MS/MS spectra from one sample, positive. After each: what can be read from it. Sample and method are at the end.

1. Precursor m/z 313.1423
strong (>30%): 91.0543 [C7H7+] 149.0236 [C8H5O3+] 205.0831
medium (5-30%): 88.1198 192.9309 271.9395 313.1412 [C19H21O4+ precursor]
weak (<5%): 121.0334
[M+H]+ of C19H20O4; a weak lead is Benzyl butyl phthalate, CCCCOC(=O)c1ccccc1C(=O)OCc1ccccc1 or something close to it. This spectrum alone may not be enough to confirm it. (p = 0.51). It comes off at 11.4 min.
Candidates for C19H20O4 [M+H]+, with the chance of each: Benzyl butyl phthalate, CCCCOC(=O)c1ccccc1C(=O)OCc1ccccc1 (0.51) | not listed (0.49)

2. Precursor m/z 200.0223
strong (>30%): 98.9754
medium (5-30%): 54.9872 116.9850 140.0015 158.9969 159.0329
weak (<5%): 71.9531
Likely calcium adduct ion: CaC6H10NO4+. (p = 0.80). It comes off at 11.7 min.

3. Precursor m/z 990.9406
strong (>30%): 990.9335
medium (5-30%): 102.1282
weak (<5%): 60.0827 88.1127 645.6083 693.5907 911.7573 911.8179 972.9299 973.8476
By mass alone: 102.1282 C6H16N+, 88.1127 C5H14N+. It comes off at 11.1 min.

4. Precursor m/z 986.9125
strong (>30%): 986.9094 [C63H120NO6+ precursor]
medium (5-30%): 102.1277
weak (<5%): 88.1130 100.1102 604.5184 605.5534 [C39H73O4+] 606.5472 [C38H72NO4+] 688.6340
Tentative composition C63H120NO6+. Class: Glycerolipids. (p = 0.83). It comes off at 10.8 min.

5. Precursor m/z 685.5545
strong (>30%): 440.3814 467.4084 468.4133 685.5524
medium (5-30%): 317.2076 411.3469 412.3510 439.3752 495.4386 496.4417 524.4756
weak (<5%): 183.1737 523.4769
Composition C45H74NaO3+; not identified further. This ion alone may not settle the call. Much of the strong signal is not assigned to this ion. It comes off at 9.1 min.

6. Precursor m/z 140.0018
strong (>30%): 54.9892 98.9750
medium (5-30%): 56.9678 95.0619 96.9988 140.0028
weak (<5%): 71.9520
Likely inorganic or metal-containing ion. (p = 0.80). It comes off at 11.6 min.

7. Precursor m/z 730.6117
strong (>30%): 369.3511 [C27H45+]
medium (5-30%): 695.5756 [C49H75O2+ (H2O + NH3 lost)]
weak (<5%): 135.1160
Probably CE 22:6;O, C49H76O3, as [M+NH4]+. (p = 0.85). It comes off at 9.2 min.

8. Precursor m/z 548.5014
strong (>30%): 149.0597 [C9H9O2+] 419.3513 [C27H47O3+] 475.4119 [C31H55O3+ (C4H11N lost)] 531.4062 548.5062 [C35H66NO3+ precursor]
medium (5-30%): 102.1272 107.0487 [C7H7O+] 163.1099 167.0693 [C9H11O3+] 317.1015 451.3605 468.3912 489.2533 531.4695
Likely Irganox 1076, CCCCCCCCCCCCCCCCCCOC(=O)CCc1cc(C(C)(C)C)c(O)c(C(C)(C)C)c1 or a close isomer (C35H62O3, [M+NH4]+). Class: Fatty Acyls. (p = 0.84). It comes off at 11.8 min.
Candidates for C35H62O3 [M+NH4]+, with the chance of each: Irganox 1076, CCCCCCCCCCCCCCCCCCOC(=O)CCc1cc(C(C)(C)C)c(O)c(C(C)(C)C)c1 (0.37) | octadecyl 3-(2,3-ditert-butyl-4-hydroxyphenyl)propanoate, CCCCCCCCCCCCCCCCCCOC(=O)CCc1ccc(O)c(C(C)(C)C)c1C(C)(C)C (0.03) | not listed (0.60)

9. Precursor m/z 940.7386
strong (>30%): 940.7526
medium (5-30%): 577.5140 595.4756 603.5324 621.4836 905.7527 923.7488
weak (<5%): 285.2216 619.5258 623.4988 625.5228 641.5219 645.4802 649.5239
Composition C61H98NO6+; not identified further. It comes off at 9.6 min.

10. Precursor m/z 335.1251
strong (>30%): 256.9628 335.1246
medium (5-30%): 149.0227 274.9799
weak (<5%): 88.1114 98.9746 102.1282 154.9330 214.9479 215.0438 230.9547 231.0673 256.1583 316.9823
Tentative composition C19H20NaO4+. This ion alone may not settle the call. It comes off at 11.9 min.

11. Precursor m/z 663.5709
strong (>30%): 369.3504 [C27H45+] 663.5682 [C45H75O3+ precursor]
medium (5-30%): 277.2163 [C18H29O2+] 295.2273 [C18H31O3+]
weak (<5%): 147.1171 161.1319 [C12H17+]
Ion C45H75O3+, likely [M+H]+ of C45H74O3; structure open. Class: Steroids and steroid derivatives. (p = 1.00). It comes off at 9.5 min.
Candidates for C45H74O3 [M+H]+, with the chance of each: CCCCCc1oc(CCCCCCC(=O)OC2CCC3(C)C(=CCC4C3CCC3(C)C(C(C)CCCC(C)C)CCC43)C2)c(C)c1C (0.14) | not listed (0.86)

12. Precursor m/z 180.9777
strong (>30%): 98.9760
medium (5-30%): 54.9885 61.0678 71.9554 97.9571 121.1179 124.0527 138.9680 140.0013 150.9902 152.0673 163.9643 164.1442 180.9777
Likely inorganic or metal-containing ion. (p = 0.80). It comes off at 11.7 min.

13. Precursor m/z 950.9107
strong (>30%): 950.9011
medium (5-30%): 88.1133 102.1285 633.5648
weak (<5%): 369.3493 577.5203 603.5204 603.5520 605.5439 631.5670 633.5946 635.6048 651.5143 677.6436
By mass alone: 102.1285 C6H16N+, 88.1133 C5H14N+. It comes off at 11.1 min.

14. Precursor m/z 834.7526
strong (>30%): 88.1122 523.4730 [C33H63O4+] 575.5095
medium (5-30%): 184.0732 [C9H12O4+•] 547.4703 [C35H63O4+] 549.4757 549.4954 551.5033 [C35H67O4+] 561.4446 577.5208 [C37H69O4+] 603.5314 [C39H71O4+] 775.5172 817.6824
weak (<5%): 313.2735 [C19H37O3+]
Tentative composition C52H100NO6+. (p = 0.63). It comes off at 9.6 min.

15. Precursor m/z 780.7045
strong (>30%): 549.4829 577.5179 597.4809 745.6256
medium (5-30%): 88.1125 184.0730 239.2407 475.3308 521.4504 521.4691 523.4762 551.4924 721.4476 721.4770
Composition C48H94NO6+; not identified further. It comes off at 9.2 min.

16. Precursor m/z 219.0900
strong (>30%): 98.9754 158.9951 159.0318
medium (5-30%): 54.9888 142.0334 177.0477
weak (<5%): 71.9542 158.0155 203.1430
Likely metal adduct ion. (p = 0.71). It comes off at 11.5 min.

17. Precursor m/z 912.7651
strong (>30%): 601.5167 [C39H69O4+] 912.7665 [C57H102NO7+ precursor]
medium (5-30%): 88.1130 603.5298 [C39H71O4+] 895.7323 [C57H99O7+ (NH3 lost)]
weak (<5%): 575.4983 577.5166 [C37H69O4+] 599.5020 [C39H67O4+] 613.4853 [C39H65O5+] 615.4957 625.5197 [C41H69O4+]
Tentative composition C57H102NO7+. It comes off at 9.8 min.

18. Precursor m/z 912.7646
strong (>30%): 615.4956 [C39H67O5+] 877.7248 [C57H97O6+ (H2O + NH3 lost)] 895.7347 [C57H99O7+ (NH3 lost)] 912.7609 [C57H102NO7+ precursor]
medium (5-30%): 277.2165 [C18H29O2+] 575.5009 [C37H67O4+] 577.5176 [C37H69O4+] 597.4863 [C39H65O4+] 599.5000 [C39H67O4+] 601.5159 [C39H69O4+] 613.4800 [C39H65O5+] 621.4804
weak (<5%): 551.5022 [C35H67O4+] 595.4677 [C39H63O4+]
Tentative composition C57H102NO7+. It comes off at 9.2 min.

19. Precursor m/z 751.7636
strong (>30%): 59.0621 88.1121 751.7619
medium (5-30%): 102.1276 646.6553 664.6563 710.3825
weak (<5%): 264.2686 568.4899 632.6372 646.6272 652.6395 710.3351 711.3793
By mass alone: 102.1276 C6H16N+, 88.1121 C5H14N+. It comes off at 9.1 min.

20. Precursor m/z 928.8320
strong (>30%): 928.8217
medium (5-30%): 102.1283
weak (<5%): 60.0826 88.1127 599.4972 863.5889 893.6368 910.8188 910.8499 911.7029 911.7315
Tentative composition C59H110NO6+. A better scan would help confirm this. (p = 0.71). It comes off at 10.0 min.

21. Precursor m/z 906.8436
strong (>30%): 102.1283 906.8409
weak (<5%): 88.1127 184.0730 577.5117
Tentative composition C57H112NO6+. Class: Glycerolipids. (p = 0.84). It comes off at 10.4 min.

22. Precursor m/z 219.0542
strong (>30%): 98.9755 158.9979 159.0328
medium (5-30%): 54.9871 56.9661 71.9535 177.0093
Likely metal adduct ion. (p = 0.60). It comes off at 11.3 min.

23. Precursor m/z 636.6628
strong (>30%): 636.6631 [C42H86NO2+ precursor]
medium (5-30%): 268.2997 [C18H38N+] 368.3881 [C24H50NO+] 618.6524 [C42H84NO+ (H2O lost)]
weak (<5%): 286.3089 [C18H40NO+] 601.5139 619.6185 619.6433 [C42H83O2+ (NH3 lost)]
[M+H]+ of C42H85NO2; a weak lead is N-[(2S,3R)-3-hydroxyoctadecan-2-yl]tetracosanamide, CCCCCCCCCCCCCCCCCCCCCCCC(=O)NC(C)C(O)CCCCCCCCCCCCCCC or something close to it. (p = 0.53). It comes off at 9.3 min.
Candidates for C42H85NO2 [M+H]+, with the chance of each: N-[(2S,3R)-3-hydroxyoctadecan-2-yl]tetracosanamide, CCCCCCCCCCCCCCCCCCCCCCCC(=O)NC(C)C(O)CCCCCCCCCCCCCCC (0.53) | N-(1-hydroxyoctadecan-2-yl)tetracosanamide, CCCCCCCCCCCCCCCCCCCCCCCC(=O)NC(CO)CCCCCCCCCCCCCCCC (0.05) | not listed (0.42)

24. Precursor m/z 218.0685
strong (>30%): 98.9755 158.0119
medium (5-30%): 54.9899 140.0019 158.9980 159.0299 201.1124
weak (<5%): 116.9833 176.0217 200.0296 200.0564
Likely calcium adduct ion: CaC5H17NO4Na+. (p = 0.55). It comes off at 11.7 min.

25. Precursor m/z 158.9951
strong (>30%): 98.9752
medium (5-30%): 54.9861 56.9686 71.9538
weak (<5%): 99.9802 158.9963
Likely inorganic or metal-containing ion. (p = 0.80). It comes off at 11.8 min.

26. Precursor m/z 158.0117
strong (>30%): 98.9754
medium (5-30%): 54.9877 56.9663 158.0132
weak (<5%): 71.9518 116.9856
Likely inorganic or metal-containing ion. (p = 0.80). It comes off at 11.8 min.

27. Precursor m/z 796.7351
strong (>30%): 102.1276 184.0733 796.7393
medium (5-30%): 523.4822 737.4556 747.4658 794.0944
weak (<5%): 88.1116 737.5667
By mass alone: 102.1276 C6H16N+, 88.1116 C5H14N+. It comes off at 9.5 min.

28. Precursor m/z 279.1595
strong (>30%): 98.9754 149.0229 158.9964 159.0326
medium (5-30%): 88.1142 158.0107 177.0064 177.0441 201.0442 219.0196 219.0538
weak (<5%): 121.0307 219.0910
Likely calcium adduct ion: CaC10H27N2O4+. (p = 0.73). It comes off at 11.3 min.

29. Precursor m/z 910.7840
strong (>30%): 910.7780 [C58H104NO6+ precursor]
medium (5-30%): 565.5197 [C36H69O4+] 589.5182 [C38H69O4+] 892.8444 893.7557 [C58H101O6+ (NH3 lost)]
weak (<5%): 264.2682 [C18H34N+] 563.5020 [C36H67O4+] 591.5279 611.5040 [C40H67O4+] 612.6057 [C42H78NO+] 613.5219 [C40H69O4+] 623.5027 [C41H67O4+] 630.6161 [C42H80NO2+] 637.5134
Composition C58H104NO6+; not identified further. Class: Glycerolipids. (p = 0.99). It comes off at 10.4 min.

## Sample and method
Method: positive mode
Run type: pooled QC
Data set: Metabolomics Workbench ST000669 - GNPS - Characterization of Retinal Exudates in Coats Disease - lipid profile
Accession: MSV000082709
